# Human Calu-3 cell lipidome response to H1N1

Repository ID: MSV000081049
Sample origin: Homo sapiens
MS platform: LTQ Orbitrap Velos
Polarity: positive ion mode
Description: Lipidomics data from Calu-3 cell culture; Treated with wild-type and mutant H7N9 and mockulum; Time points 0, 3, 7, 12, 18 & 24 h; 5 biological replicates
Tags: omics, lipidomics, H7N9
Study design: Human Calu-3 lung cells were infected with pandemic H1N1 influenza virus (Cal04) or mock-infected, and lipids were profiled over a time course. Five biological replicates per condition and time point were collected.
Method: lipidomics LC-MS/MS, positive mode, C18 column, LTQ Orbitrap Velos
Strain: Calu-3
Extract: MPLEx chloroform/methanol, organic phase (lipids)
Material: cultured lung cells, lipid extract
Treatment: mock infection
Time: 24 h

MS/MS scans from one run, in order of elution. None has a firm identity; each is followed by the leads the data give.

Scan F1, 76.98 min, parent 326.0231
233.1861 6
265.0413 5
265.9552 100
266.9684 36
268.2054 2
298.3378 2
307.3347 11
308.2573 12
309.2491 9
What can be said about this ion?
Likely inorganic or metal-containing ion. A better scan would help confirm this. (p = 0.78)

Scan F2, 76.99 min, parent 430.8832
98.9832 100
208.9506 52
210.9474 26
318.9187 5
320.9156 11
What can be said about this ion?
Likely inorganic or metal-containing ion. (p = 0.80)

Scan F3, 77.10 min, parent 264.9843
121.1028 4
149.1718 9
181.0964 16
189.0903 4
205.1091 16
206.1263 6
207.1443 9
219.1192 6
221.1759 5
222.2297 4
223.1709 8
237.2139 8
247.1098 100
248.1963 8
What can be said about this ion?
Likely inorganic or metal-containing ion. A better scan would help confirm this. (p = 0.78)

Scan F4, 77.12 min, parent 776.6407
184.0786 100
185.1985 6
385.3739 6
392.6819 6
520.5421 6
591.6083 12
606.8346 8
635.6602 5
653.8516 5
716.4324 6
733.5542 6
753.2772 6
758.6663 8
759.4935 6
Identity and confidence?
Ion formula probably C47H86NO7+.

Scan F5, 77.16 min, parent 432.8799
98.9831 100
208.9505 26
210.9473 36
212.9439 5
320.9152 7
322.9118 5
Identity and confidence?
Likely inorganic or metal-containing ion. (p = 0.80)

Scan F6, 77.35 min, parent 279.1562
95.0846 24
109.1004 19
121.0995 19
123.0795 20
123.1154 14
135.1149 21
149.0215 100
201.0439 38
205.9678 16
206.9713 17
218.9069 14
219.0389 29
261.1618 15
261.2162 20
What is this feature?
Ion formula probably C14H24NaO4+. A better scan would help confirm this. (p = 0.75).
Annotated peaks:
m/z 95.0846 C7H11+
m/z 109.1004 C8H13+
m/z 123.0795 C8H11O+
m/z 149.0215 C6H6NaO3+

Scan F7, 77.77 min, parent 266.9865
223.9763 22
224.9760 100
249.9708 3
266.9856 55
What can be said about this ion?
Likely inorganic or metal-containing ion. (p = 0.80)

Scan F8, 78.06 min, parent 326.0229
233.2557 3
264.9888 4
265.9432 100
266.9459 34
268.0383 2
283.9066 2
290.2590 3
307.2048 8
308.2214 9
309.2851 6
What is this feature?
Likely inorganic or metal-containing ion. A better scan would help confirm this. (p = 0.78)

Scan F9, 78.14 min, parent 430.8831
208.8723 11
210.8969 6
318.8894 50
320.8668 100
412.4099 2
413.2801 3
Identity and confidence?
Likely inorganic or metal-containing ion. A better scan would help confirm this. (p = 0.78)

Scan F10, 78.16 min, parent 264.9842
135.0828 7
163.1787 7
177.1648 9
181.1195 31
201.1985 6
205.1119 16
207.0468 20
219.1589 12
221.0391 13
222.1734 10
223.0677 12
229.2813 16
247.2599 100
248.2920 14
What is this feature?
Likely inorganic or metal-containing ion. A better scan would help confirm this. (p = 0.78)

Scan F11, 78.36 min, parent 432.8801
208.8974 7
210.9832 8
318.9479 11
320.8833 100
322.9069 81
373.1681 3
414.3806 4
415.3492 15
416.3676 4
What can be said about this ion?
Likely inorganic or metal-containing ion. (p = 0.80)

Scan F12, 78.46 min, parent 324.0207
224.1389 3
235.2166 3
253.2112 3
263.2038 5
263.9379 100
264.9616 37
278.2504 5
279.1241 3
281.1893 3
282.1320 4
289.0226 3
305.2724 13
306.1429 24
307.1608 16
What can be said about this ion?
Likely inorganic or metal-containing ion. A better scan would help confirm this. (p = 0.76)

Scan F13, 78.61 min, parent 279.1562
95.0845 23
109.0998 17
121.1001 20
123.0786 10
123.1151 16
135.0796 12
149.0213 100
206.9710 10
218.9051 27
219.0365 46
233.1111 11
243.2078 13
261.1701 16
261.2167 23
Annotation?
Ion formula probably C14H24NaO4+. (p = 0.57).
Annotated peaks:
m/z 95.0845 C7H11+
m/z 123.0786 C6H12NaO+
m/z 135.0796 C9H11O+
m/z 149.0213 C6H6NaO3+

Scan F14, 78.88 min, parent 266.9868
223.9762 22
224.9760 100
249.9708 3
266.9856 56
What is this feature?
Likely inorganic or metal-containing ion. (p = 0.80)

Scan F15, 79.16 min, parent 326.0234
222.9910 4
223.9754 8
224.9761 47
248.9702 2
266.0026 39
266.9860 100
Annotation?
Likely inorganic or metal-containing ion. (p = 0.80)

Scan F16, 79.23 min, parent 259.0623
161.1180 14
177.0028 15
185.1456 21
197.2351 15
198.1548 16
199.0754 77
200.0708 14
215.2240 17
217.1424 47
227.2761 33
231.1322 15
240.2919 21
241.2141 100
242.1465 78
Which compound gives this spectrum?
No confident match or formula.

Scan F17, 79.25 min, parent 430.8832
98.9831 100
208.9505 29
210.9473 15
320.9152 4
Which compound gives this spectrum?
Likely inorganic or metal-containing ion. (p = 0.80)

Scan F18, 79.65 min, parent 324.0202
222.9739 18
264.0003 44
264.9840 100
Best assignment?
Mass differences fit C2H4O2 to 264.0003. Ranked ion formulas (unconfirmed): C10H14NO7S2+ (score 0.11, explains 100%).

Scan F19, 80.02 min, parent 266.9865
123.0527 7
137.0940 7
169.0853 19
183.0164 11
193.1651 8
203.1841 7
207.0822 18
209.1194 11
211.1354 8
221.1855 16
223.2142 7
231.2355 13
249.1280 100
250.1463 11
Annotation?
Likely inorganic or metal-containing ion. A better scan would help confirm this. (p = 0.78)

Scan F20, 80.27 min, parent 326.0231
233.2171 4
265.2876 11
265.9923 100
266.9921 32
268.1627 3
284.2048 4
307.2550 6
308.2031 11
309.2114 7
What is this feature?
Likely inorganic or metal-containing ion. A better scan would help confirm this. (p = 0.78)

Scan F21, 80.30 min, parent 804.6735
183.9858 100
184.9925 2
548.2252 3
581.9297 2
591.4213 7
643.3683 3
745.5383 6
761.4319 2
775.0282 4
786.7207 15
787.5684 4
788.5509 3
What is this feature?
Ion formula probably C46H93NO7P+. The selected precursor is its M+2 isotope peak.

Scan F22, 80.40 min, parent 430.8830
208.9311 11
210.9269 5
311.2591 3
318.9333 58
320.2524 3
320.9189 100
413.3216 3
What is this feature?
Likely inorganic or metal-containing ion. A better scan would help confirm this. (p = 0.78)

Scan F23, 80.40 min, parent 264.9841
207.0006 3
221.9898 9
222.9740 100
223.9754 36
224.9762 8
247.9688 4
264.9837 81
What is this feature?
Likely inorganic or metal-containing ion. (p = 0.80)

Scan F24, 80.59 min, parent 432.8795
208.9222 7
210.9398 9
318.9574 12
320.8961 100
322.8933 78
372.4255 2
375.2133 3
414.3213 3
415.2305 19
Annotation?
Likely inorganic or metal-containing ion. (p = 0.80)

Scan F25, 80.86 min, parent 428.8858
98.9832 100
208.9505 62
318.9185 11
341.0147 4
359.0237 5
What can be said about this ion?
Likely inorganic or metal-containing ion. (p = 0.80)

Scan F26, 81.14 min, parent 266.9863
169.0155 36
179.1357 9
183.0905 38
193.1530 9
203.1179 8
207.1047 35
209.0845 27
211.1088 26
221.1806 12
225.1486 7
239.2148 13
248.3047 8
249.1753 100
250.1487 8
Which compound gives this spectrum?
Likely inorganic or metal-containing ion. A better scan would help confirm this. (p = 0.78)

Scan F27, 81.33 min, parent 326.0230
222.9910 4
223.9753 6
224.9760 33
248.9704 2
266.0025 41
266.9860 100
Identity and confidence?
Likely inorganic or metal-containing ion. (p = 0.80)

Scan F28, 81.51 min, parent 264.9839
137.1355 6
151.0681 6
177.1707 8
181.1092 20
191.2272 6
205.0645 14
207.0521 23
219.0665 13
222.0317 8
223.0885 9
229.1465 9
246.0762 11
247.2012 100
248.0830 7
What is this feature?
Likely inorganic or metal-containing ion. A better scan would help confirm this. (p = 0.78)

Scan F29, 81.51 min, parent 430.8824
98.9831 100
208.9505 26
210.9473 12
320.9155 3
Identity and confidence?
Likely inorganic or metal-containing ion. (p = 0.80)
